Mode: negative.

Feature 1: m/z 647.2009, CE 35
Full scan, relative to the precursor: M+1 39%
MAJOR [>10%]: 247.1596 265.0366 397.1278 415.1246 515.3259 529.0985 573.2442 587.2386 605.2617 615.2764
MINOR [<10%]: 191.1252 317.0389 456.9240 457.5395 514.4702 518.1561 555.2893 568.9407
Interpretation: Tentative composition C24H39O20-. This scan alone may not settle the call. Much of the strong signal is not assigned to this ion. Observed at 22.4 min.

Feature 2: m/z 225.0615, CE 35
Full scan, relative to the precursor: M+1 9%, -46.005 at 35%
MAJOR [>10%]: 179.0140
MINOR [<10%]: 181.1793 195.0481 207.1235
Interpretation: Tentative composition C7H13O8-. Much of the strong signal is not assigned to this ion. Observed at 22.5 min.

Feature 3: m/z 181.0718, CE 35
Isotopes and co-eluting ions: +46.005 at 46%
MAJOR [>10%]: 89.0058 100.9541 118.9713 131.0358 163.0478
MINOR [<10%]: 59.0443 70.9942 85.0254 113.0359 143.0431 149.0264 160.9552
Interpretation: Tentative composition C6H13O6-. Much of the strong signal is not assigned to this ion. Observed at 22.5 min.

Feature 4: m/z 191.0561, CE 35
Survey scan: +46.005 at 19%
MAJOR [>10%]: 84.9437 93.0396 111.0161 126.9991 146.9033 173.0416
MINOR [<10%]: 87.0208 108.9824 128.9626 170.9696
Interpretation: Tentative composition C7H11O6-. Much of the strong signal is not assigned to this ion. Observed at 22.7 min.

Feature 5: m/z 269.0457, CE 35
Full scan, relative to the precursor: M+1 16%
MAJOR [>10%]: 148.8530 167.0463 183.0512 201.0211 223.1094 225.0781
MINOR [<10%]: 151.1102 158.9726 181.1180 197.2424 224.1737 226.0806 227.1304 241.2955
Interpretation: Tentative composition C15H9O5-. This scan alone may not settle the call. Much of the strong signal is not assigned to this ion. Observed at 22.7 min.

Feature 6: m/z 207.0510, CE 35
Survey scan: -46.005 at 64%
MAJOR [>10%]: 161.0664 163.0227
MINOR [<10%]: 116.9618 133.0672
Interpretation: Tentative composition C7H11O7-. Another ion of the same compound would help confirm this. Much of the strong signal is not assigned to this ion. Observed at 22.8 min.

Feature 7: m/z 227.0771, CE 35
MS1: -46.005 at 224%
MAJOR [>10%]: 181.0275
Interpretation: Tentative composition C7H15O8-. Much of the strong signal is not assigned to this ion. Observed at 22.9 min.

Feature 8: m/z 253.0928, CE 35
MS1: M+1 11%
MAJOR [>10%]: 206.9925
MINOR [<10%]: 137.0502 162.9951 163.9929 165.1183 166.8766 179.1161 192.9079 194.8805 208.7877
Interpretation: Tentative composition C9H17O8-. This scan alone may not settle the call. Much of the strong signal is not assigned to this ion. Observed at 23.0 min.

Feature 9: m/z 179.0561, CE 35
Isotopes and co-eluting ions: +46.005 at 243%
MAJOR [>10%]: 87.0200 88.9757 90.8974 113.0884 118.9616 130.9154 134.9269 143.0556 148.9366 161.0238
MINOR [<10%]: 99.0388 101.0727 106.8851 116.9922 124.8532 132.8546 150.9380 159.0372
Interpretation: Tentative composition C6H11O6-. Much of the strong signal is not assigned to this ion. Observed at 23.0 min.

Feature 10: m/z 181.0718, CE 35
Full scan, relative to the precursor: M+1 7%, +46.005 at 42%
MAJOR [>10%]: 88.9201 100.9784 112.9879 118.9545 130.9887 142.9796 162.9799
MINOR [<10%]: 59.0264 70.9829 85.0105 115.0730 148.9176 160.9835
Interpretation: Tentative composition C6H13O6-. Much of the strong signal is not assigned to this ion. Observed at 23.0 min.

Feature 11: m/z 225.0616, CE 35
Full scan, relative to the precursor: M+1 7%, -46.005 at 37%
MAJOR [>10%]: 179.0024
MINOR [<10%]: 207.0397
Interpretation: Tentative composition C7H13O8-. This scan alone may not settle the call. Much of the strong signal is not assigned to this ion. Observed at 23.1 min.

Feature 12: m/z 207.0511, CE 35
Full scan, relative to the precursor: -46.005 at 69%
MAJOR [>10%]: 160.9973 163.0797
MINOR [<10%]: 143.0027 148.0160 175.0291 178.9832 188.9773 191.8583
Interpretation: Tentative composition C7H11O7-. Another ion of the same compound would help confirm this. Much of the strong signal is not assigned to this ion. Observed at 23.1 min.

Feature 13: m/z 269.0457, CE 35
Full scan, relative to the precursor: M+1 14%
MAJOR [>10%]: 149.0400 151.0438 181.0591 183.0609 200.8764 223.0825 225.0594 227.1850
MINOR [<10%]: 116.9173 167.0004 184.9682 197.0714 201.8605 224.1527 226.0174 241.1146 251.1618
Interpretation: Tentative composition C15H9O5-. Much of the strong signal is not assigned to this ion. Observed at 23.2 min.

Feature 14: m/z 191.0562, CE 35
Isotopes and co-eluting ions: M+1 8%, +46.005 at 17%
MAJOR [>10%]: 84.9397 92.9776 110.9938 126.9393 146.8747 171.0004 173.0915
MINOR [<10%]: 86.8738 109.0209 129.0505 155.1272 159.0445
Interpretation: Tentative composition C7H11O6-. Much of the strong signal is not assigned to this ion. Observed at 23.3 min.

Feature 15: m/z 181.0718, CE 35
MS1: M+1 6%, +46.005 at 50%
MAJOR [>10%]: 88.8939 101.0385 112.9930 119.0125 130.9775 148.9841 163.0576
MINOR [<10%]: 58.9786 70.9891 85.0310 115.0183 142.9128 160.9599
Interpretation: Composition C6H13O6-; not identified further. Much of the strong signal is not assigned to this ion. Observed at 23.5 min.

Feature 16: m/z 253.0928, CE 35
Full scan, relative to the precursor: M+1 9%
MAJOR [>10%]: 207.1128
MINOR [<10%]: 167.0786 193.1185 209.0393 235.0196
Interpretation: Tentative composition C9H17O8-. Much of the strong signal is not assigned to this ion. Observed at 23.6 min.

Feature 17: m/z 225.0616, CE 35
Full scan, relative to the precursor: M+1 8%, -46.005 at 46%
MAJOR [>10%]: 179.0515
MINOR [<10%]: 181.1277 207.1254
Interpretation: Composition C7H13O8-; not identified further. Much of the strong signal is not assigned to this ion. Observed at 23.7 min.

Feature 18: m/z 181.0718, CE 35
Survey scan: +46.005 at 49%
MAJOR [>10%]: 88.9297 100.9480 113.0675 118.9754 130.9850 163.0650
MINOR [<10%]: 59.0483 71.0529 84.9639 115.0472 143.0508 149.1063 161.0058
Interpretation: Ion C6H13O6-, likely [M-H]- of C6H14O6; structure open. Much of the strong signal is not assigned to this ion. Observed at 24.1 min.

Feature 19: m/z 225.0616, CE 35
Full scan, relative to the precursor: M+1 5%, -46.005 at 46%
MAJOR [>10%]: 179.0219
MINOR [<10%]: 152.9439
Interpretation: Tentative composition C7H13O8-. This scan alone may not settle the call. Much of the strong signal is not assigned to this ion. Observed at 24.3 min.

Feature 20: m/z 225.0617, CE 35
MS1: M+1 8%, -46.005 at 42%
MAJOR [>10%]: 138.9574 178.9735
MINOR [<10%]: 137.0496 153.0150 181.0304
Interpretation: Tentative composition C7H13O8-. This scan alone may not settle the call. Much of the strong signal is not assigned to this ion. Observed at 24.9 min.

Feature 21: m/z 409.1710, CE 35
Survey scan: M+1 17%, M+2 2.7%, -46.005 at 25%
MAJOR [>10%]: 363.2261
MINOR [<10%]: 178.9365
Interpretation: Composition C17H29O11-; not identified further. This scan alone may not settle the call. Much of the strong signal is not assigned to this ion. Observed at 25.0 min.

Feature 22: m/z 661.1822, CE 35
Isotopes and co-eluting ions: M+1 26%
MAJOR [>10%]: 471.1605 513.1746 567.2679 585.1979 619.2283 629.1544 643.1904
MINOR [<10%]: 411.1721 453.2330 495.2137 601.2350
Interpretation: Tentative composition C22H36F3O19-. Another ion of the same compound would help confirm this. Observed at 25.2 min.

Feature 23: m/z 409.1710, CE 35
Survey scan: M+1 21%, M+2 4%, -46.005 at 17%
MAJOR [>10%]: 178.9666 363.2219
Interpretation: Composition C17H29O11-; not identified further. This scan alone may not settle the call. Much of the strong signal is not assigned to this ion. Observed at 25.4 min.

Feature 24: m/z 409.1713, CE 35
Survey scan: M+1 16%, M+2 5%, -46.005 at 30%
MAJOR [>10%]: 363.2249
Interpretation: Tentative composition C17H29O11-. This scan alone may not settle the call. Much of the strong signal is not assigned to this ion. Observed at 25.9 min.

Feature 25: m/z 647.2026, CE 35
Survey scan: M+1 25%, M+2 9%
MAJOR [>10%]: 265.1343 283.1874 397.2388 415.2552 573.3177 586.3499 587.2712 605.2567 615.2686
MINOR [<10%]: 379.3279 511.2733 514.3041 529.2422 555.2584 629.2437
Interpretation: Tentative composition C24H39O20-. This scan alone may not settle the call. Much of the strong signal is not assigned to this ion. Observed at 26.0 min.

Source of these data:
Listed for the study as a whole: Petroselinum crispum, blank sample
Acquired on: LTQ-FT (Thermo Fisher Scientific)
Run details: treatment: greenhouse grown; tissue: shoot; organism: Petroselinum crispum; cultivar: Paramount
Data set: LC-MS analysis of parsley
